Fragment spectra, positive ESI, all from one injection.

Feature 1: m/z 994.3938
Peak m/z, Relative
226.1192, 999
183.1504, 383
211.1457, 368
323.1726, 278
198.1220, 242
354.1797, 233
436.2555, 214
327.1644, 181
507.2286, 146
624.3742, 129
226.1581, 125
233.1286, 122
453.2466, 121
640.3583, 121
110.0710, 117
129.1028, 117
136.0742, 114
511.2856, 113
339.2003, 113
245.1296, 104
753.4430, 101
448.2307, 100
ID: By mass alone: 129.1028 C6H13N2O+, 110.0710 C5H8N3+. No formula scored well. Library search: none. Retention time: 5.1 min.

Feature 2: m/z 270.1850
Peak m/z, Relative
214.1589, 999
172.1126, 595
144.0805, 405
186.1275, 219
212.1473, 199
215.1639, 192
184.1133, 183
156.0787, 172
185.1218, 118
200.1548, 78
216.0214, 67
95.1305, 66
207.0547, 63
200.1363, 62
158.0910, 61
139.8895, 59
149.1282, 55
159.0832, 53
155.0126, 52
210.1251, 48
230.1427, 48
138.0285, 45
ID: Likely formula C18H23NO ([M+H]+, ion C18H24NO+). This scan alone may not settle the call. Estimated probability 0.76. Retention time: 7.1 min.
Peak formulas, by exact mass: 214.1589: C15H20N+ (loss of C3H4O); 186.1275: C13H16N+ (loss of C5H8O); 172.1126: C12H14N+ (loss of C6H10O); 144.0805: C10H10N+

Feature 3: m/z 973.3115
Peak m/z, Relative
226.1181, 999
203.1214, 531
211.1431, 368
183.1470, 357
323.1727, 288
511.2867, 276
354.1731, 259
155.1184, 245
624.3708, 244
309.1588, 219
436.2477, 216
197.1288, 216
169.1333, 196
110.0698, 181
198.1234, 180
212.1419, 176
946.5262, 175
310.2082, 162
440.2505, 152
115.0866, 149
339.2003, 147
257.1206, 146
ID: By mass alone: 155.1184 C8H15N2O+, 115.0866 C5H11N2O+. No formula scored well. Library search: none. Retention time: 5.2 min.

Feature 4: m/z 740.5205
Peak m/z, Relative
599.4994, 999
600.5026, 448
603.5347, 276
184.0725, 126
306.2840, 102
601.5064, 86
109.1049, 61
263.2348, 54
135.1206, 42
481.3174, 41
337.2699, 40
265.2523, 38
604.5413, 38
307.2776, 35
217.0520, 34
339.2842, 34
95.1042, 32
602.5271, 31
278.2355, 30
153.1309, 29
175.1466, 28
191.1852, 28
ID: The ion is C41H75NO8P+. Retention time: 12.1 min.

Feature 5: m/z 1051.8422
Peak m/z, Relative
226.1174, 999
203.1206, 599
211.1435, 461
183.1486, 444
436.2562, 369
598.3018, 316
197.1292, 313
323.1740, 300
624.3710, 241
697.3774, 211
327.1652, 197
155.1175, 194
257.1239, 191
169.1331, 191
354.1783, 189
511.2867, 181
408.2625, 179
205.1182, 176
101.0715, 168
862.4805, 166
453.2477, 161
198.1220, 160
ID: By mass alone: 101.0715 C4H9N2O+. No formula scored well. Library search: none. Retention time: 5.2 min.

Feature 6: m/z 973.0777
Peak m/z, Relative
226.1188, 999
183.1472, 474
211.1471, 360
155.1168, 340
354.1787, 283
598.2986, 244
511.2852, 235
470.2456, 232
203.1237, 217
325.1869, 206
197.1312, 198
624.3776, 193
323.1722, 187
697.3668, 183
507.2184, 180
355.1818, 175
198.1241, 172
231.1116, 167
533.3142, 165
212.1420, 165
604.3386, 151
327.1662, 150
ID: No formula scored well. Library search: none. Retention time: 5.2 min.

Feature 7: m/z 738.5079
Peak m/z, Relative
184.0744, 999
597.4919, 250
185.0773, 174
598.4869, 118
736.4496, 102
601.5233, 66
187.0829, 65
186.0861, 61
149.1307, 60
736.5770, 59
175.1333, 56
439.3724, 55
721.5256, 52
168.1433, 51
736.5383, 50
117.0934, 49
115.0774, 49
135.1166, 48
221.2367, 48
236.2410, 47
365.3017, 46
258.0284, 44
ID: The ion is C41H73NO8P+. This scan alone may not settle the call. Retention time: 9.7 min.

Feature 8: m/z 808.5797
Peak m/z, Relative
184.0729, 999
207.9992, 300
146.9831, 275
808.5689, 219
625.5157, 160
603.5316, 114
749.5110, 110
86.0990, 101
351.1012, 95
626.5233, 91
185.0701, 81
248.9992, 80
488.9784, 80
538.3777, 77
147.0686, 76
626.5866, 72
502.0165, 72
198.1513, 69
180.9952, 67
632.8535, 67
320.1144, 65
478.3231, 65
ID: Ion formula probably C44H84NNaO8P+. Another ion of the same compound would help confirm this. Estimated probability 0.77. Retention time: 7.5 min.
Peak formulas, by exact mass: 749.5110: C41H75NaO8P+ (loss of C3H9N); 626.5233: C35H74NNaO4P+; 207.9992: C3H8NNaO6P+

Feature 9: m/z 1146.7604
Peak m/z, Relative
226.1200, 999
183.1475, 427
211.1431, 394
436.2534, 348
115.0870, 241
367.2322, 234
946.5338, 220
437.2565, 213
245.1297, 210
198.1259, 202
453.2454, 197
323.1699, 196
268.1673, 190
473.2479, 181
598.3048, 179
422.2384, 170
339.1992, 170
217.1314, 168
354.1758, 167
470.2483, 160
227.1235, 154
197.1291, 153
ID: Ion formula probably C56H100N13O12+. Another ion of the same compound would help confirm this. Estimated probability 0.69. Retention time: 5.1 min.
Peak formulas, by exact mass: 946.5338: C44H72N11O12+; 245.1297: C14H17N2O2+; 226.1200: C12H18O4+•; 197.1291: C10H17N2O2+; 115.0870: C5H11N2O+

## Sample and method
Organism: Homo sapiens
Instrument: maXis
Study design: Untargeted LC-MS/MS metabolomics of human breast milk samples from healthy donors, extracted with methanol-water and run in plates alongside solvent blanks. The deposit is a sample collection without an intervention or group comparison.
Run details: clinical group: healthy; method: positive ESI, C18 RP-UPLC, maXis Impact, 10 uL injection; material: breast milk; extract: methanol-water (4:1)
